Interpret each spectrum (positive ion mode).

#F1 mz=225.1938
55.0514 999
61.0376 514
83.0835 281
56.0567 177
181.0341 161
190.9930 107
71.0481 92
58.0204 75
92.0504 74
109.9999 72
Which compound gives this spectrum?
Ion formula C13H25N2O+; adduct and structure open. A better scan would help confirm this. Much of the strong signal is not assigned to this ion. It comes off at 121 s.

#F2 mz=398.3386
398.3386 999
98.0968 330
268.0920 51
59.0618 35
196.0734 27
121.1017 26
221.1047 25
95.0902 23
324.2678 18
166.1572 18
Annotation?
Likely formula C27H43NO ([M+H]+, ion C27H44NO+). Class: Steroids and steroid derivatives. Confidence 0.88. It comes off at 123 s.
Candidates for C27H43NO [M+H]+, with the chance of each: 43% Solanidine, CC1CCC2C(C)C3C(CC4C5CC=C6CC(O)CCC6(C)C5CCC43C)N2C1 | 6% CC1CCC2C(C)C3C(CC4C5CCC6=CC(O)CCC6(C)C5CCC43C)N2C1 | 51% not listed
Peak assignments: m/z 98.0968 C6H12N+ | m/z 121.1017 C9H13+ | m/z 166.1572 C11H20N+ | m/z 324.2678 C23H34N+ (loss of C4H10O) | m/z 398.3386 C27H44NO+ (precursor)

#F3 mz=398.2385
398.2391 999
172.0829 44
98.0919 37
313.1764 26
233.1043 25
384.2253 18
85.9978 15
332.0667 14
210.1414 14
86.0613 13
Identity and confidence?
Tentatively CC(C)(C)C(=O)Nc1cc(NC(=O)C(C)(C)C)cc(NC(=O)C(C)(C)C)c1 (C21H33N3O3, [M+Na]+). Another ion of the same compound would help confirm this. Confidence 0.63. It comes off at 126 s.
Peak assignments: m/z 86.0613 C4H8NO+ | m/z 172.0829 C8H11N3Na+ | m/z 384.2253 C20H31N3NaO3+ (loss of CH2) | m/z 398.2391 C21H33N3NaO3+ (precursor)

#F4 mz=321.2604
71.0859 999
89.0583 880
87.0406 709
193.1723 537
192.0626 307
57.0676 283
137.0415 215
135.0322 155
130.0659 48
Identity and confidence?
Ion formula probably C17H37O5+. A better scan would help confirm this. Much of the strong signal is not assigned to this ion. It comes off at 137 s.

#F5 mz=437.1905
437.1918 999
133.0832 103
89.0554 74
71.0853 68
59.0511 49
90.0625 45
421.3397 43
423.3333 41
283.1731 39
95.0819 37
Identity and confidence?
Ion formula probably C24H30NaO6+. Another ion of the same compound would help confirm this. It comes off at 139 s.

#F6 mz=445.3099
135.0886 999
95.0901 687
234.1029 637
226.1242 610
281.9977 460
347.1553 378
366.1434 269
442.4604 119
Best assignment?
Ion formula C22H46NaO7+; adduct and structure open. Another ion of the same compound would help confirm this. It comes off at 143 s.

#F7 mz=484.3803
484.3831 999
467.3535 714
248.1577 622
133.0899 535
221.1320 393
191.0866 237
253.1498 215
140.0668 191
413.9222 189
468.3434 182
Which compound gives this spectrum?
Ion formula probably C24H54NO8+. A better scan would help confirm this. It comes off at 143 s.

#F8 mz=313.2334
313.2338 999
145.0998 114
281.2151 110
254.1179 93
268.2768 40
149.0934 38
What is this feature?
Ion formula C16H34NaO4+; adduct and structure open. Another ion of the same compound would help confirm this. It comes off at 146 s.

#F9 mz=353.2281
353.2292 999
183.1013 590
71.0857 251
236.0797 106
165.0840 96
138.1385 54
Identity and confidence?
Ion formula probably C18H34NaO5+. Another ion of the same compound would help confirm this. Confidence 0.55. It comes off at 146 s.
Peak assignments: m/z 71.0857 C5H11+ | m/z 183.1013 C10H15O3+ | m/z 353.2292 C18H34NaO5+ (precursor)

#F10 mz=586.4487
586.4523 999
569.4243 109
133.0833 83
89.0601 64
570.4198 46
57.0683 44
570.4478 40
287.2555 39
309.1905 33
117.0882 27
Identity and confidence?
Ion formula C29H64NO10+; adduct and structure open. A better scan would help confirm this. Confidence 0.92. It comes off at 148 s.
Peak assignments: m/z 57.0683 C4H9+ | m/z 89.0601 C4H9O2+ | m/z 287.2555 C17H35O3+ | m/z 309.1905 C14H29O7+ | m/z 569.4243 C29H61O10+ (loss of NH3) | m/z 570.4198 C28H60NO10+ (loss of CH4) | m/z 586.4523 C29H64NO10+ (precursor)

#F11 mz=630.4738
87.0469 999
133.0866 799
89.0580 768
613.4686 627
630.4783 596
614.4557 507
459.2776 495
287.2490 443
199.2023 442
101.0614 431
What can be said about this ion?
Likely formula C31H64O11 ([M+NH4]+, ion C31H68NO11+). Much of the strong signal is not assigned to this ion. It comes off at 148 s.

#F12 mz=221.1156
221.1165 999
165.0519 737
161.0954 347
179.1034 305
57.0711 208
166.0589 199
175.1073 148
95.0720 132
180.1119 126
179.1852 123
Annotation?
Ion formula C13H17O3+; adduct and structure open. A better scan would help confirm this. It comes off at 150 s.

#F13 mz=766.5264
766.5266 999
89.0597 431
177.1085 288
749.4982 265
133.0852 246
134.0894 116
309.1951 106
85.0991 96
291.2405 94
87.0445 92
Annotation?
Ion formula probably C39H76NO13+. Confidence 0.65. It comes off at 150 s.
Peak assignments: m/z 87.0445 C4H7O2+ | m/z 89.0597 C4H9O2+ | m/z 133.0852 C6H13O3+ | m/z 749.4982 C39H73O13+ (loss of NH3) | m/z 766.5266 C39H76NO13+ (precursor)

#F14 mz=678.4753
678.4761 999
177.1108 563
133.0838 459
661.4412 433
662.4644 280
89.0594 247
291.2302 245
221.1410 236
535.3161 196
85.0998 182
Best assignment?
Ion formula probably C35H68NO11+. Class: Phenol ethers. Confidence 0.81. It comes off at 151 s.
Peak assignments: m/z 85.0998 C6H13+ | m/z 89.0594 C4H9O2+ | m/z 133.0838 C6H13O3+ | m/z 177.1108 C8H17O4+ | m/z 291.2302 C19H31O2+ | m/z 678.4761 C35H68NO11+ (precursor)

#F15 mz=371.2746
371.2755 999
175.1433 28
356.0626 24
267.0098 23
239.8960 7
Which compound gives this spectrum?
Ion formula C19H40NaO5+; adduct and structure open. Another ion of the same compound would help confirm this. It comes off at 152 s.

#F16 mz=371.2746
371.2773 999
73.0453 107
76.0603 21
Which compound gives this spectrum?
Ion formula C19H40NaO5+; adduct and structure open. Another ion of the same compound would help confirm this. It comes off at 153 s.

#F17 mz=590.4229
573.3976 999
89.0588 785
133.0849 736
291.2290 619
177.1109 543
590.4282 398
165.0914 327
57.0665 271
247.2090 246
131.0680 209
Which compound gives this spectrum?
Likely formula C31H56O9 ([M+NH4]+, ion C31H60NO9+). Confidence 0.73. It comes off at 153 s.
Candidates for C31H56O9 [M+NH4]+, with the chance of each: 19% CCCCCCC(C)(C)c1ccc(OCCOCCOCCOCCOCCOCCOCCOCCO)cc1 | 18% CCCCCCCCCc1ccc(OCCOCCOCCOCCOCCOCCOCCOCCO)cc1 | 63% not listed
Peak assignments: m/z 165.0914 C10H13O2+ | m/z 291.2290 C19H31O2+ | m/z 573.3976 C31H57O9+ (loss of NH3) | m/z 590.4282 C31H60NO9+ (precursor)

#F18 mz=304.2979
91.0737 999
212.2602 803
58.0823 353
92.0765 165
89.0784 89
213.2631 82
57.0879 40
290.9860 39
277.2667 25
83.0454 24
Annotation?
Ion formula C21H38N+; adduct and structure open. A better scan would help confirm this. Much of the strong signal is not assigned to this ion. It comes off at 154 s.

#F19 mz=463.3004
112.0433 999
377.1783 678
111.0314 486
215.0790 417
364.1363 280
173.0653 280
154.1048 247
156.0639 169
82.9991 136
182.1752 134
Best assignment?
Ion formula probably C25H44NaO6+. A better scan would help confirm this. Much of the strong signal is not assigned to this ion. It comes off at 155 s.

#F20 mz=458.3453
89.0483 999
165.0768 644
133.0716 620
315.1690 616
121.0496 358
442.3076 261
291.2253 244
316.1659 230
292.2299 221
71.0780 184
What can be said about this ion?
Ion formula probably C25H48NO6+. Another ion of the same compound would help confirm this. Confidence 0.73. It comes off at 156 s.
Peak assignments: m/z 121.0496 C4H9O4+ | m/z 165.0768 C6H13O5+

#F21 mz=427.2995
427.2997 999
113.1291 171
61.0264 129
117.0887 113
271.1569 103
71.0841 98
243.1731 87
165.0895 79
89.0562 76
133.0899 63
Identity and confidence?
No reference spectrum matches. No confident formula. By mass alone: 71.0841 C5H11+. It comes off at 160 s.

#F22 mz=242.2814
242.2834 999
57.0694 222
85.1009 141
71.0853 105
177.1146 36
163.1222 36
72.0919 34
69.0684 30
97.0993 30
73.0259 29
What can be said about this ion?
Ion formula C16H36N+; adduct and structure open. Class: Organonitrogen compounds. A better scan would help confirm this. Confidence 0.96. It comes off at 164 s.
Peak assignments: m/z 57.0694 C4H9+ | m/z 69.0684 C5H9+ | m/z 71.0853 C5H11+ | m/z 85.1009 C6H13+ | m/z 97.0993 C7H13+ | m/z 242.2834 C16H36N+ (precursor)

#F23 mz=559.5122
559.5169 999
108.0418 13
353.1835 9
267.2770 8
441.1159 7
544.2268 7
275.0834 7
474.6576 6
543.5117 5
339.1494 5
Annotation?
Ion formula C34H68N2NaO2+; adduct and structure open. Another ion of the same compound would help confirm this. It comes off at 166 s.

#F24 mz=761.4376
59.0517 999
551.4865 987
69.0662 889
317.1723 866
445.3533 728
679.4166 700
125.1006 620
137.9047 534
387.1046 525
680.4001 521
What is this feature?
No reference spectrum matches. No confident formula. It comes off at 169 s.

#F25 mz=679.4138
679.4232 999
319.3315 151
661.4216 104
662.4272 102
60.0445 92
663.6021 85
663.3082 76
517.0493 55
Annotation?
Ion formula probably C39H60NaO8+. Another ion of the same compound would help confirm this. It comes off at 170 s.

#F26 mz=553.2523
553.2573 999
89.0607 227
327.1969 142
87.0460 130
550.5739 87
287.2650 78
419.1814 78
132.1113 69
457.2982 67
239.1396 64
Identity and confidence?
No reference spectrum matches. No confident formula. By mass alone: 132.1113 C5H14N3O+, 89.0607 C4H9O2+. It comes off at 170 s.

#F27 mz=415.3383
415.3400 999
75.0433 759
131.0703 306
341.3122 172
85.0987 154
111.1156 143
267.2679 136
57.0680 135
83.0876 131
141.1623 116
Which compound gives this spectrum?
Likely formula C24H46O5 ([M+H]+, ion C24H47O5+). Class: Glycerolipids. A better scan would help confirm this. Confidence 0.91. It comes off at 172 s.
Peak assignments: m/z 75.0433 C3H7O2+ | m/z 111.1156 C8H15+ | m/z 131.0703 C6H11O3+ | m/z 141.1623 C10H21+ | m/z 267.2679 C18H35O+ | m/z 415.3400 C24H47O5+ (precursor)

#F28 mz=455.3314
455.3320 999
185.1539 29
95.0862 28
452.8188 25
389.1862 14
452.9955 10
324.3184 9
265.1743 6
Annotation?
Ion formula probably C24H48NaO6+. A better scan would help confirm this. Confidence 0.81. It comes off at 173 s.
Peak assignments: m/z 95.0862 C7H11+ | m/z 185.1539 C11H21O2+ | m/z 265.1743 C14H26NaO3+ | m/z 455.3320 C24H48NaO6+ (precursor)

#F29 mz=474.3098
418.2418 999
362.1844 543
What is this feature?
Ion formula probably C28H45NO3P+. A better scan would help confirm this. It comes off at 179 s.

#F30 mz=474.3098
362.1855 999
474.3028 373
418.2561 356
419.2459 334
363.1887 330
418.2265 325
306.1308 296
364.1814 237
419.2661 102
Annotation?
Ion formula probably C28H45NO3P+. A better scan would help confirm this. It comes off at 179 s.

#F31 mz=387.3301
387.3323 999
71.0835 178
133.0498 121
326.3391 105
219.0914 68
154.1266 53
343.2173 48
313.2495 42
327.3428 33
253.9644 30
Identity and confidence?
Ion formula C23H44N2NaO+; adduct and structure open. Another ion of the same compound would help confirm this. It comes off at 183 s.

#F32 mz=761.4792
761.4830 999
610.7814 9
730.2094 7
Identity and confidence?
Ion formula probably C41H70NaO11+. Another ion of the same compound would help confirm this. It comes off at 186 s.

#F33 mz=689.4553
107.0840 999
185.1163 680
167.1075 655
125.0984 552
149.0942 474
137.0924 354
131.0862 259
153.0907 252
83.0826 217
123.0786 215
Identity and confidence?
Ion formula probably C40H65O9+. A better scan would help confirm this. Confidence 0.82. It comes off at 187 s.
Peak assignments: m/z 107.0840 C8H11+ | m/z 123.0786 C8H11O+ | m/z 131.0862 C10H11+ | m/z 149.0942 C10H13O+ | m/z 153.0907 C9H13O2+ | m/z 167.1075 C10H15O2+ | m/z 185.1163 C10H17O3+

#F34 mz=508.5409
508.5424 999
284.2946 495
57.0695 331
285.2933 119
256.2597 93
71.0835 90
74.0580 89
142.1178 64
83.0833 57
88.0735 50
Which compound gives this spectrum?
Ion formula probably C34H70NO+. Confidence 0.58. It comes off at 188 s.
Candidates for C34H69NO [M+H]+, with the chance of each: 18% N-octadecylhexadecanamide, CCCCCCCCCCCCCCCCCCNC(=O)CCCCCCCCCCCCCCC | 12% N-hexadecyloctadecanamide, CCCCCCCCCCCCCCCCCC(=O)NCCCCCCCCCCCCCCCC | 70% not listed
Peak assignments: m/z 57.0695 C4H9+ | m/z 284.2946 C18H38NO+ | m/z 508.5424 C34H70NO+ (precursor)

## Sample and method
Organism or sample type: Antarctic bacteria
Instrument: Agilent QTOF
Preparation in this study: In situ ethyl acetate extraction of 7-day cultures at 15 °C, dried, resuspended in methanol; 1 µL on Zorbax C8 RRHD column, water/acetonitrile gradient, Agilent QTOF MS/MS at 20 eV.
Treatment: sodium nitroprusside (SNP)
Study: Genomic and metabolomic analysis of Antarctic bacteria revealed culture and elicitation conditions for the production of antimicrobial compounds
Tags: Metabolome, Antarctic, Bacteria
Repository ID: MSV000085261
